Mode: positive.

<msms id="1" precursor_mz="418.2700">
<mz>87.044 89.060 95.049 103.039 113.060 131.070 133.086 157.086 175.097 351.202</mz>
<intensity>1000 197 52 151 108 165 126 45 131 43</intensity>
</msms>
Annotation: Low-mass fragments fit 133.086 C6H13O3+, 131.070 C6H11O3+, 113.060 C6H9O2+, 103.039 C4H7O3+, 95.049 C6H7O+, 89.060 C4H9O2+, 87.044 C4H7O2+. Commonly read as 89.060 (polyethylene glycol unit), though other structures fit. No formula scored well. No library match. RT 3.8 min.

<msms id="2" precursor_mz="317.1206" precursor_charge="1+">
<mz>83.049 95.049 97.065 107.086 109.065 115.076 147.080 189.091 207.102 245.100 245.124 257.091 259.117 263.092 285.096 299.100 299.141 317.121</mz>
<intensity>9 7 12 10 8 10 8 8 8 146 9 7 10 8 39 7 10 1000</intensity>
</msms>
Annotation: Tentative composition C12H22NaO8+. This scan alone may not settle the call. (p = 0.68). RT 4.0 min.
Assigned peaks: 83.049: C5H7O+; 95.049: C6H7O+; 97.065: C6H9O+; 107.086: C8H11+; 109.065: C7H9O+; 115.076: C6H11O2+; 147.080: C10H11O+; 245.100: C9H18NaO6+; 259.117: C12H19O6+; 285.096: C11H18NaO7+; 317.121: C12H22NaO8+ precursor

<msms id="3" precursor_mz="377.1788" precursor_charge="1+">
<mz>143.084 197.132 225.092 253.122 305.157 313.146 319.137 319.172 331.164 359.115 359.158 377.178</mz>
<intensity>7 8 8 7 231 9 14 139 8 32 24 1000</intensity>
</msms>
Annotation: Tentative composition C15H30NaO9+. (p = 0.61). RT 3.8 min.
Assigned peaks: 305.157: C12H26NaO7+; 319.137: C12H24NaO8+; 319.172: C13H28NaO7+; 377.178: C15H30NaO9+ precursor
Structure candidates for C15H30O9 [M+Na]+, most likely first: O=C(O)CCOCCOCCOCCOCCOCCOCCO: 0.43; none of these: 0.57

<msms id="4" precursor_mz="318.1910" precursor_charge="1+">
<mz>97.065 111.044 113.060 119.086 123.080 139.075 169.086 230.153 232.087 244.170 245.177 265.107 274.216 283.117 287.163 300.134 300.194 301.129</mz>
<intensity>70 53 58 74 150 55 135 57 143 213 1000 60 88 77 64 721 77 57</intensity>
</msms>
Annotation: Composition C15H28NO6+; not identified further. This scan alone may not settle the call. RT 3.9 min.

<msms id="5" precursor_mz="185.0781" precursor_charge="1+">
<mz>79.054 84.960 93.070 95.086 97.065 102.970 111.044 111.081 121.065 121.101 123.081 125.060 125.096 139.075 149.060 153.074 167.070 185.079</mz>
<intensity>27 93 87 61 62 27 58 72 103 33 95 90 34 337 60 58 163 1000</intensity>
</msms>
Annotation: Low-mass fragments fit 111.044 C6H7O2+. No formula scored well. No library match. RT 3.7 min.

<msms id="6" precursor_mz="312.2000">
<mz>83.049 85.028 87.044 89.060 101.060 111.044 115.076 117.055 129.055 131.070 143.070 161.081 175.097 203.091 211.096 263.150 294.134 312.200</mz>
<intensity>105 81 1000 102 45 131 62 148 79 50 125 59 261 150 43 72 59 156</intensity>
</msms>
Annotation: C13H30NO7+; most likely C13H26O7 as [M+NH4]+. No structure assigned. (p = 0.89). RT 4.0 min.
Assigned peaks: 83.049: C5H7O+; 85.028: C4H5O2+; 87.044: C4H7O2+; 89.060: C4H9O2+; 101.060: C5H9O2+; 111.044: C6H7O2+; 115.076: C6H11O2+; 117.055: C5H9O3+; 129.055: C6H9O3+; 131.070: C6H11O3+; 143.070: C7H11O3+; 161.081: C7H13O4+; 263.150: C12H23O6+; 312.200: C13H30NO7+ precursor

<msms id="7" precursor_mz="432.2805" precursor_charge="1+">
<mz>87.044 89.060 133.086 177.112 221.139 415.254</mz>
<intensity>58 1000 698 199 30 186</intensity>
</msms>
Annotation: Likely Nonaethylene glycol, OCCOCCOCCOCCOCCOCCOCCOCCOCCO (C18H38O10, [M+NH4]+). (p = 0.88). RT 3.8 min.
Assigned peaks: 87.044: C4H7O2+; 89.060: C4H9O2+; 133.086: C6H13O3+; 177.112: C8H17O4+; 415.254: C18H39O10+
Structure candidates for C18H38O10 [M+NH4]+, most likely first: Nonaethylene glycol, OCCOCCOCCOCCOCCOCCOCCOCCOCCO: 0.88; none of these: 0.12

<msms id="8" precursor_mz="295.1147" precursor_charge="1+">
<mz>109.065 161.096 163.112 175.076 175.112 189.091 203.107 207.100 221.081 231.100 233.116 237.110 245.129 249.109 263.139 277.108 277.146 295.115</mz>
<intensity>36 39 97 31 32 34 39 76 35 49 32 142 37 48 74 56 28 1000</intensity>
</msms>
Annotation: Tentative composition C13H20NaO6+. This scan alone may not settle the call. (p = 0.75). RT 4.0 min.
Assigned peaks: 109.065: C7H9O+; 161.096: C11H13O+; 163.112: C11H15O+; 175.076: C11H11O2+; 175.112: C12H15O+; 189.091: C12H13O2+; 203.107: C13H15O2+; 207.100: C10H16NaO3+; 221.081: C12H13O4+; 231.100: C12H16NaO3+; 237.110: C11H18NaO4+; 295.115: C13H20NaO6+ precursor

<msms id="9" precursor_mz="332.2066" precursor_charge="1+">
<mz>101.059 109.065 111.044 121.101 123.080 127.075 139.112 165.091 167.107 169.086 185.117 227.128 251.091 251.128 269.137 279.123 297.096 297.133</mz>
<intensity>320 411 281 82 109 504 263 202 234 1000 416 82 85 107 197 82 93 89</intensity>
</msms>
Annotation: Candidate ion formulas, none certain: C16H30NO6+ (76% of fragment height). If C16H30NO6+: assigned ions: 251.128 C14H19O4+, 227.128 C12H19O4+, 185.117 C10H17O3+, 169.086 C9H13O3+, 167.107 C10H15O2+, 165.091 C10H13O2+, 139.112 C9H15O+, 127.075 C7H11O2+, 123.080 C8H11O+, 121.101 C9H13+, 111.044 C6H7O2+, 109.065 C7H9O+, 101.059 C5H9O2+. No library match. RT 3.9 min.

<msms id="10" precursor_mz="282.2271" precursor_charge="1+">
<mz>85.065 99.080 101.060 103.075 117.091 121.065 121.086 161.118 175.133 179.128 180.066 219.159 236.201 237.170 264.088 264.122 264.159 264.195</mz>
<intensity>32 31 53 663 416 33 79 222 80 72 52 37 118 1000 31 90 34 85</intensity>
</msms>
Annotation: C13H32NO5+; most likely C13H28O5 as [M+NH4]+. No structure assigned. (p = 0.76). RT 3.8 min.
Assigned peaks: 101.060: C5H9O2+; 103.075: C5H11O2+; 117.091: C6H13O2+; 121.086: C5H13O3+; 179.128: C8H19O4+; 237.170: C11H25O5+

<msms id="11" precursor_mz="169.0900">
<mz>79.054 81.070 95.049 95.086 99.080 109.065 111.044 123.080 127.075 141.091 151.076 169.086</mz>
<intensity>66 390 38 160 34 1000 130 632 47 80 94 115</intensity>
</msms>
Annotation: No formula scored well. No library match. RT 3.9 min.

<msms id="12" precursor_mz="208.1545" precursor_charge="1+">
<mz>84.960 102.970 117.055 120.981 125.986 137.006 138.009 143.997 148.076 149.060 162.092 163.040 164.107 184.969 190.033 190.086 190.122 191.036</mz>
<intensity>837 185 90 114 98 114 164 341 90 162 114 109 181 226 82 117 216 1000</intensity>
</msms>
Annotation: Tentative composition C9H22NO4+. The call may need more than this one scan. Some main peaks are unassigned, so the spectrum may be mixed. RT 3.7 min.

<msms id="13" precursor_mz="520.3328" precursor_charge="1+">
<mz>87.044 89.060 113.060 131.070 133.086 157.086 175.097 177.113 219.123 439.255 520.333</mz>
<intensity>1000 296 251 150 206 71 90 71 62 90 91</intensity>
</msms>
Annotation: Likely undecaethylene glycol, OCCOCCOCCOCCOCCOCCOCCOCCOCCOCCOCCO (C22H46O12, [M+NH4]+). (p = 0.71). RT 3.8 min.
Assigned peaks: 87.044: C4H7O2+; 89.060: C4H9O2+; 113.060: C6H9O2+; 131.070: C6H11O3+; 133.086: C6H13O3+; 157.086: C8H13O3+; 175.097: C8H15O4+; 177.113: C8H17O4+; 219.123: C10H19O5+; 439.255: C20H39O10+; 520.333: C22H50NO12+ precursor
Structure candidates for C22H46O12 [M+NH4]+, most likely first: undecaethylene glycol, OCCOCCOCCOCCOCCOCCOCCOCCOCCOCCOCCO: 0.71; none of these: 0.29

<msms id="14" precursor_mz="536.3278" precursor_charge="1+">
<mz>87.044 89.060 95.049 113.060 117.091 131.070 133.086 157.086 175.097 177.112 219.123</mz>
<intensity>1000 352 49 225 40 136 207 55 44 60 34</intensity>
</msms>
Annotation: C22H50NO13+; most likely C22H46O13 as [M+NH4]+. No structure assigned. Class: Organooxygen compounds. (p = 0.84). RT 4.0 min.
Assigned peaks: 87.044: C4H7O2+; 89.060: C4H9O2+; 95.049: C6H7O+; 113.060: C6H9O2+; 131.070: C6H11O3+; 133.086: C6H13O3+; 157.086: C8H13O3+; 175.097: C8H15O4+; 177.112: C8H17O4+

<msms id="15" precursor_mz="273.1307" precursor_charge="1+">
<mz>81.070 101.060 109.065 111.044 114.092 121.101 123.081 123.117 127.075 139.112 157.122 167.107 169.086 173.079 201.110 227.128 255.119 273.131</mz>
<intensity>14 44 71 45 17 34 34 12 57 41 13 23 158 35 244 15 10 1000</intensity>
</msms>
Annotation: C11H22NaO6+; most likely C11H22O6 as [M+Na]+. No structure assigned. (p = 0.74). RT 3.9 min.
Assigned peaks: 81.070: C6H9+; 101.060: C5H9O2+; 109.065: C7H9O+; 111.044: C6H7O2+; 121.101: C9H13+; 123.081: C8H11O+; 123.117: C9H15+; 127.075: C7H11O2+; 139.112: C9H15O+; 157.122: C9H17O2+; 167.107: C10H15O2+; 169.086: C9H13O3+; 173.079: C6H14NaO4+; 201.110: C8H18NaO4+; 273.131: C11H22NaO6+ precursor

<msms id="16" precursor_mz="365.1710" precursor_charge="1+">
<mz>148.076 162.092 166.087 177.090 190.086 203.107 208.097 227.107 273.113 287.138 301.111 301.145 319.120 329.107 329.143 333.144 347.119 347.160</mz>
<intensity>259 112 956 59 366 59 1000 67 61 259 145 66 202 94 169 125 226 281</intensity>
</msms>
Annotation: Mass differences fit H2O to 347.160, CH4O to 333.144, C8H13NO5 to 162.092. Candidate ion formulas, none certain: C18H25N2O6+ (74% of fragment height). If right, neutral C18H24N2O6, [M+H]+. If C18H25N2O6+: fragments: 347.160 C18H23N2O5+, 333.144 C17H21N2O5+, 287.138 C16H19N2O3+, 273.113 C16H17O4+, 227.107 C15H15O2+, 208.097 C11H14NO3+, 203.107 C13H15O2+, 190.086 C11H12NO2+, 177.090 C11H13O2+, 166.087 C9H12NO2+, 162.092 C10H12NO+, 148.076 C9H10NO+. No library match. RT 4.0 min.

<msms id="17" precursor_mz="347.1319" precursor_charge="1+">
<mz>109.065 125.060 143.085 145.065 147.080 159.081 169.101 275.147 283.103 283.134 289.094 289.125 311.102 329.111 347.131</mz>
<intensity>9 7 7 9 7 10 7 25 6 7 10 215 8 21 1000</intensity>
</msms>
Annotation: Tentative composition C13H24NaO9+. (p = 0.65). RT 3.9 min.
Assigned peaks: 109.065: C7H9O+; 159.081: C11H11O+; 275.147: C11H24NaO6+; 289.125: C11H22NaO7+; 347.131: C13H24NaO9+ precursor
Structure candidates for C13H24O9 [M+Na]+, most likely first: COC(=O)COCCOCCOCCOCCOCC(=O)O: 0.46; none of these: 0.54

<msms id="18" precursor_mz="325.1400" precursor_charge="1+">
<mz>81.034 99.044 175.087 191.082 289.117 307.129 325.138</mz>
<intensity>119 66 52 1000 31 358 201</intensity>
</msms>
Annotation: Likely Quinoxalinedione + 2Methyl +, Cc1cc2[nH]c(=O)c(=O)n(CC(O)C(O)C(O)CO)c2cc1C (C15H20N2O6, [M+H]+). Class: Diazanaphthalenes. (p = 0.83). RT 3.7 min.
Assigned peaks: 81.034: C5H5O+; 99.044: C5H7O2+; 175.087: C10H11N2O+; 191.082: C10H11N2O2+; 307.129: C15H19N2O5+; 325.138: C15H21N2O6+ precursor
Structure candidates for C15H20N2O6 [M+H]+, most likely first: Quinoxalinedione + 2Methyl +, Cc1cc2[nH]c(=O)c(=O)n(CC(O)C(O)C(O)CO)c2cc1C: 0.83; none of these: 0.17

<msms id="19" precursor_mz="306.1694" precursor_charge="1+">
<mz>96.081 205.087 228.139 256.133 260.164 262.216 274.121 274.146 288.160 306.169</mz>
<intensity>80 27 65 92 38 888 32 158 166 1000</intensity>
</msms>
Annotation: C17H24NO4+; most likely C17H23NO4 as [M+H]+. No structure assigned. RT 3.7 min.

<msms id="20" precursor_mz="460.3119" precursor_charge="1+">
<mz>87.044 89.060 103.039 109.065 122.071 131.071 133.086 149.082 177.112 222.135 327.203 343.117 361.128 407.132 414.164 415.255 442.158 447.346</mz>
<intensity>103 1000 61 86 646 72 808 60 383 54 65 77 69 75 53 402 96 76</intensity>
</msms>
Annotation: Tentatively PEG-10EO, CCOCCOCCOCCOCCOCCOCCOCCOCCOCCO (C20H42O10, [M+NH4]+). (p = 0.50). RT 3.9 min.
Assigned peaks: 87.044: C4H7O2+; 89.060: C4H9O2+; 103.039: C4H7O3+; 109.065: C7H9O+; 131.071: C6H11O3+; 133.086: C6H13O3+; 177.112: C8H17O4+; 327.203: C14H31O8+; 415.255: C18H39O10+
Structure candidates for C20H42O10 [M+NH4]+, most likely first: PEG-10EO, CCOCCOCCOCCOCCOCCOCCOCCOCCOCCO: 0.50; none of these: 0.50

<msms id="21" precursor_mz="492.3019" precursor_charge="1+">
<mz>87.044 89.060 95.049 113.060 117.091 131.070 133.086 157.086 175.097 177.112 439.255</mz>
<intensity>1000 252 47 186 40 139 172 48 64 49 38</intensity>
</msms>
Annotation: [M+NH4]+ of C20H42O12; a weak lead is OCCOCCOCCOCCOCCOOCCOCCOCCOCCOCCO or something close to it. (p = 0.52). RT 3.8 min.
Assigned peaks: 87.044: C4H7O2+; 89.060: C4H9O2+; 95.049: C6H7O+; 113.060: C6H9O2+; 117.091: C6H13O2+; 131.070: C6H11O3+; 133.086: C6H13O3+; 157.086: C8H13O3+; 175.097: C8H15O4+; 177.112: C8H17O4+
Structure candidates for C20H42O12 [M+NH4]+, most likely first: OCCOCCOCCOCCOCCOOCCOCCOCCOCCOCCO: 0.20; none of these: 0.80

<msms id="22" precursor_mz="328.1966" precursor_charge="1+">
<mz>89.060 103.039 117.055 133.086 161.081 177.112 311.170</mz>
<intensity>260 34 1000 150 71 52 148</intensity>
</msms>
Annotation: Likely COC(=O)COCCOCCOCCOCCOCCO (C13H26O8, [M+NH4]+). (p = 0.73). RT 3.7 min.
Assigned peaks: 89.060: C4H9O2+; 117.055: C5H9O3+; 133.086: C6H13O3+; 161.081: C7H13O4+; 177.112: C8H17O4+; 311.170: C13H27O8+
Structure candidates for C13H26O8 [M+NH4]+, most likely first: COC(=O)COCCOCCOCCOCCOCCO: 0.73; none of these: 0.27

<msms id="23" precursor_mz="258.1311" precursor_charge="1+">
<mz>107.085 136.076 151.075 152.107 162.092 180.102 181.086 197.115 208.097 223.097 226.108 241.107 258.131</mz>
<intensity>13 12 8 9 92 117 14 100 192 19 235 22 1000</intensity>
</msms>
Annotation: Low-mass fragments fit 107.085 C8H11+. No formula scored well. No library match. RT 3.8 min.

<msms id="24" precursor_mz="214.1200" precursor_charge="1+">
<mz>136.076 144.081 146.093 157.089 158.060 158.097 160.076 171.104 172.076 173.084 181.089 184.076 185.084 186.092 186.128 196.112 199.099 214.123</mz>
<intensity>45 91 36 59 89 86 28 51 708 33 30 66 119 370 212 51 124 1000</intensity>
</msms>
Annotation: C14H16NO+; most likely C14H15NO as [M+H]+. No structure assigned. (p = 0.76). RT 3.7 min.
Assigned peaks: 136.076: C8H10NO+; 144.081: C10H10N+; 158.060: C10H8NO+; 158.097: C11H12N+; 172.076: C11H10NO+; 184.076: C12H10NO+; 185.084: C12H11NO+•; 186.092: C12H12NO+; 186.128: C13H16N+; 196.112: C14H14N+; 199.099: C13H13NO+•; 214.123: C14H16NO+ precursor

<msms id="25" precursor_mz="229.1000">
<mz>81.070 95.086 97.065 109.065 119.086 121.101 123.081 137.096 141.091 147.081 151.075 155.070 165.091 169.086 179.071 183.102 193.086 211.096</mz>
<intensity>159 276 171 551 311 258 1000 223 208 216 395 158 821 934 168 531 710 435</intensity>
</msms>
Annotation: Low-mass fragments fit 141.091 C8H13O2+, 137.096 C9H13O+, 123.081 C8H11O+, 121.101 C9H13+, 119.086 C9H11+, 109.065 C7H9O+, 97.065 C6H9O+, 95.086 C7H11+, 81.070 C6H9+. No formula scored well. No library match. RT 3.8 min.

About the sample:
Sample origin: Pseudo-nitzschia delicatissima
MS platform: Q-Exactive
Material: culture dissolved organic matter
Extract: filtered (DOM)
Study: Pseudonitzschia Metabolomes
